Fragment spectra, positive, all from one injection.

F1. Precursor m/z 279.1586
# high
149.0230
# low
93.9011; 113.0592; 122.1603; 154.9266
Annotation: Small ions: 113.0592 C6H9O2+. No formula scored well. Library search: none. tR 21 s.

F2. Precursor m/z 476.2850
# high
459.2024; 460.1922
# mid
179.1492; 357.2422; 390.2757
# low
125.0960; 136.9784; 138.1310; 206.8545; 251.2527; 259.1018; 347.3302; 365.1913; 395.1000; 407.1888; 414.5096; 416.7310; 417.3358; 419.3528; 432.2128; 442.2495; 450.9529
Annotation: Small ions: 125.0960 C8H13O+. No formula scored well. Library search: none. tR 57 s.

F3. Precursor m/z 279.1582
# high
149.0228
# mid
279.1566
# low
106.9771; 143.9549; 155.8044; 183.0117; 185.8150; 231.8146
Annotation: No formula scored well. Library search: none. tR 84 s.

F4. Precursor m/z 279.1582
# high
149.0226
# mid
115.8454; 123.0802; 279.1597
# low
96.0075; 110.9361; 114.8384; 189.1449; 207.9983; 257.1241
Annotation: Small ions: 123.0802 C8H11O+. No formula scored well. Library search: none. tR 148 s.

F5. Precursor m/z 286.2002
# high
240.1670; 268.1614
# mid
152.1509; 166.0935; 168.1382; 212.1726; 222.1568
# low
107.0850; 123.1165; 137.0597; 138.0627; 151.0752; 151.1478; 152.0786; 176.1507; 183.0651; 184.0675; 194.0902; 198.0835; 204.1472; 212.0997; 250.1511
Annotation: Small ions: 168.1382 C10H18NO+, 151.1478 C11H19+, 123.1165 C9H15+, 107.0850 C8H11+. No formula scored well. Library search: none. tR 168 s.

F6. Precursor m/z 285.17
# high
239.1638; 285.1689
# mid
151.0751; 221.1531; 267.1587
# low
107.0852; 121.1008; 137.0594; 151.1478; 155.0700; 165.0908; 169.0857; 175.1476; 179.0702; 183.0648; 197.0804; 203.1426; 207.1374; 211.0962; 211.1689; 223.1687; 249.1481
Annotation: Small ions: 169.0857 C9H13O3+, 165.0908 C10H13O2+, 155.0700 C8H11O3+, 151.1478 C11H19+, 121.1008 C9H13+, 107.0852 C8H11+. No formula scored well. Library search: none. tR 168 s.

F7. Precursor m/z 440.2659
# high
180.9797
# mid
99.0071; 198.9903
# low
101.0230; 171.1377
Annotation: Small ions: 171.1377 C10H19O2+, 101.0230 C4H5O3+, 99.0071 C4H3O3+. No formula scored well. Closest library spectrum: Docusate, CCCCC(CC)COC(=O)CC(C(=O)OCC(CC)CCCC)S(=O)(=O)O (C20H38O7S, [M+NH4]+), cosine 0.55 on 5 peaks; too weak to name it. tR 169 s.

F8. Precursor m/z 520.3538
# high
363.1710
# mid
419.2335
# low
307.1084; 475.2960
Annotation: No formula scored well. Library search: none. tR 172 s.

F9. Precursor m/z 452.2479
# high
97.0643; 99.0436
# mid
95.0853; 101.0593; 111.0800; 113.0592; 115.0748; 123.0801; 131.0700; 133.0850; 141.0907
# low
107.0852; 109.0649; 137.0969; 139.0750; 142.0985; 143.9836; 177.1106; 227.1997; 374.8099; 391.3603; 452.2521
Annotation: Small ions: 141.0907 C8H13O2+, 131.0700 C6H11O3+, 123.0801 C8H11O+, 115.0748 C6H11O2+, 113.0592 C6H9O2+, 111.0800 C7H11O+, 109.0649 C7H9O+, 107.0852 C8H11+, 101.0593 C5H9O2+, 99.0436 C5H7O2+, 97.0643 C6H9O+, 95.0853 C7H11+. No formula scored well. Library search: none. tR 188 s.

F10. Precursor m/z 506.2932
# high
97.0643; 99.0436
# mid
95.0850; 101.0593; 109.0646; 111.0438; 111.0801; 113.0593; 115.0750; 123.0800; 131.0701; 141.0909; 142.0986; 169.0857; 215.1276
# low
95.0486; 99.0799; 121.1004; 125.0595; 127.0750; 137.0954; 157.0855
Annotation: Small ions: 169.0857 C9H13O3+, 157.0855 C8H13O3+, 141.0909 C8H13O2+, 131.0701 C6H11O3+, 127.0750 C7H11O2+, 125.0595 C7H9O2+, 123.0800 C8H11O+, 121.1004 C9H13+, 115.0750 C6H11O2+, 113.0593 C6H9O2+, 111.0801 C7H11O+, 111.0438 C6H7O2+, 109.0646 C7H9O+, 101.0593 C5H9O2+, 99.0799 C6H11O+, 99.0436 C5H7O2+, 97.0643 C6H9O+, 95.0850 C7H11+, 95.0486 C6H7O+. No formula scored well. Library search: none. tR 190 s.

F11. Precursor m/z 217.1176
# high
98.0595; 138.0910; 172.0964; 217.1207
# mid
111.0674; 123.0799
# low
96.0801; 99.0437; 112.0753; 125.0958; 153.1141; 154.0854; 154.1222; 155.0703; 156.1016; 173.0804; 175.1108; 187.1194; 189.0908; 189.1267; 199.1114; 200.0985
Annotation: Small ions: 173.0804 C8H13O4+, 172.0964 C8H14NO3+, 156.1016 C8H14NO2+, 155.0703 C8H11O3+, 154.1222 C9H16NO+, 138.0910 C8H12NO+, 125.0958 C8H13O+, 123.0799 C8H11O+, 112.0753 C6H10NO+, 99.0437 C5H7O2+, 98.0595 C5H8NO+, 96.0801 C6H10N+. No formula scored well. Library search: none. tR 193 s.

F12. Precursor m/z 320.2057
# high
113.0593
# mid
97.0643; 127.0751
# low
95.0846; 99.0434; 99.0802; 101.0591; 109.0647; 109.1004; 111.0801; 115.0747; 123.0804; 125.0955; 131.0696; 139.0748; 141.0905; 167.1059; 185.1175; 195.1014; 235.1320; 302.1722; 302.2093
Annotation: Small ions: 141.0905 C8H13O2+, 131.0696 C6H11O3+, 127.0751 C7H11O2+, 125.0955 C8H13O+, 123.0804 C8H11O+, 113.0593 C6H9O2+, 111.0801 C7H11O+, 109.1004 C8H13+, 109.0647 C7H9O+, 101.0591 C5H9O2+, 99.0802 C6H11O+, 97.0643 C6H9O+. No formula scored well. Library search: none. tR 196 s.

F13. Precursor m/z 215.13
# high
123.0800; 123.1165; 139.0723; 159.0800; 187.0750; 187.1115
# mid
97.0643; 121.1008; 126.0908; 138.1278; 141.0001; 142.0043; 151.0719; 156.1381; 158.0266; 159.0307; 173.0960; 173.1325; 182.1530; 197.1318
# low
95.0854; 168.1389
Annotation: Small ions: 173.1325 C13H17+, 138.1278 C9H16N+, 123.1165 C9H15+, 121.1008 C9H13+, 95.0854 C7H11+. No formula scored well. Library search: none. tR 207 s.

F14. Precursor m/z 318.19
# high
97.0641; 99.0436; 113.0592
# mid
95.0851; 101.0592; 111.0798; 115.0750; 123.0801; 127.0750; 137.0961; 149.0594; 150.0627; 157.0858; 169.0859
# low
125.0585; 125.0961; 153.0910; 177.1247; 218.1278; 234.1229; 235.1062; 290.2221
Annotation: Small ions: 169.0859 C9H13O3+, 157.0858 C8H13O3+, 153.0910 C9H13O2+, 137.0961 C9H13O+, 127.0750 C7H11O2+, 125.0961 C8H13O+, 123.0801 C8H11O+, 115.0750 C6H11O2+, 113.0592 C6H9O2+, 111.0798 C7H11O+, 101.0592 C5H9O2+, 99.0436 C5H7O2+, 95.0851 C7H11+. No formula scored well. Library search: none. tR 207 s.

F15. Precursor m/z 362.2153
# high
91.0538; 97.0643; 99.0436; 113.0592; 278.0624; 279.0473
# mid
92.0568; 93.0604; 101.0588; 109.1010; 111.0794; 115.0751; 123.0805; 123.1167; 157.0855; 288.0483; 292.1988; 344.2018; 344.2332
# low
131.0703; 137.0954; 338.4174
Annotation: Small ions: 157.0855 C8H13O3+, 131.0703 C6H11O3+, 123.1167 C9H15+, 123.0805 C8H11O+, 115.0751 C6H11O2+, 113.0592 C6H9O2+, 109.1010 C8H13+, 99.0436 C5H7O2+, 97.0643 C6H9O+, 91.0538 C7H7+. No formula scored well. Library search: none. tR 207 s.

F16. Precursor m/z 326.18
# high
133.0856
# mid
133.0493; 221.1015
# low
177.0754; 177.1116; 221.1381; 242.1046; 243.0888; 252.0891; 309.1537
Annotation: Small ions: 133.0856 C6H13O3+, 133.0493 C5H9O4+. No formula scored well. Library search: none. tR 214 s.

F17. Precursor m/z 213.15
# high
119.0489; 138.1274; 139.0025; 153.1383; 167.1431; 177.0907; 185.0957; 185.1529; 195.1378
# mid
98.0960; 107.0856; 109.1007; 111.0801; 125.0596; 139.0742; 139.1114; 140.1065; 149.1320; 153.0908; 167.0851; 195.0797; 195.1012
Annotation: Small ions: 167.1431 C11H19O+, 153.0908 C9H13O2+, 149.1320 C11H17+, 139.1114 C9H15O+, 138.1274 C9H16N+, 125.0596 C7H9O2+, 111.0801 C7H11O+, 109.1007 C8H13+, 107.0856 C8H11+. No formula scored well. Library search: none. tR 215 s.

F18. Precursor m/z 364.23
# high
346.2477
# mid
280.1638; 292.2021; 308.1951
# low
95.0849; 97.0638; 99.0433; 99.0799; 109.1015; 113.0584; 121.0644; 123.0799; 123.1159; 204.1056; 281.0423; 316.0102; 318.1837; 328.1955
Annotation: Small ions: 123.1159 C9H15+, 123.0799 C8H11O+, 95.0849 C7H11+. No formula scored well. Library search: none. tR 216 s.

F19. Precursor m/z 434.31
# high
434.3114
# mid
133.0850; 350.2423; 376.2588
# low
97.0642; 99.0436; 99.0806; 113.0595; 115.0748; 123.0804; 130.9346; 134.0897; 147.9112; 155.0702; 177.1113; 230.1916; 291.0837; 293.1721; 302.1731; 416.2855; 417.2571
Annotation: Small ions: 155.0702 C8H11O3+, 123.0804 C8H11O+, 115.0748 C6H11O2+, 113.0595 C6H9O2+, 99.0806 C6H11O+, 99.0436 C5H7O2+, 97.0642 C6H9O+. No formula scored well. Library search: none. tR 221 s.

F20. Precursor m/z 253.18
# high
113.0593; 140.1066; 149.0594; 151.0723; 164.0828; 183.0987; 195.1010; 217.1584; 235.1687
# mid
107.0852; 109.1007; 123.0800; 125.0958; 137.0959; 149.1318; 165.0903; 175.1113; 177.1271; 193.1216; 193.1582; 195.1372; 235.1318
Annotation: Small ions: 149.1318 C11H17+, 137.0959 C9H13O+, 125.0958 C8H13O+, 123.0800 C8H11O+, 113.0593 C6H9O2+, 109.1007 C8H13+, 107.0852 C8H11+. No formula scored well. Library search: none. tR 222 s.

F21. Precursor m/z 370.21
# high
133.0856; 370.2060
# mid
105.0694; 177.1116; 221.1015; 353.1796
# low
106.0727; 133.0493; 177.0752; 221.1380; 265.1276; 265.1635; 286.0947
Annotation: Small ions: 133.0856 C6H13O3+, 133.0493 C5H9O4+, 105.0694 C8H9+. No formula scored well. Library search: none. tR 223 s.

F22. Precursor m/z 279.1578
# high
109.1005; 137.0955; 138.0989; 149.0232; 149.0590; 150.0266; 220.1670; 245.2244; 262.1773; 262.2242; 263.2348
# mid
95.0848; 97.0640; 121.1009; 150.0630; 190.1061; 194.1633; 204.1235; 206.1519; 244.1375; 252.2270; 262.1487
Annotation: Small ions: 137.0955 C9H13O+, 121.1009 C9H13+, 109.1005 C8H13+, 95.0848 C7H11+. No formula scored well. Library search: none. tR 224 s.

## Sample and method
Organism: Homo sapiens
Instrument: LTQ Orbitrap Velos
This injection: time: 0 h; treatment: icMERS-CoV infection; extract: MPLEx chloroform phase (lipids); method: lipidomics, positive mode, HSS T3 column, LTQ Orbitrap Velos; material: primary human microvascular endothelial cells
Study: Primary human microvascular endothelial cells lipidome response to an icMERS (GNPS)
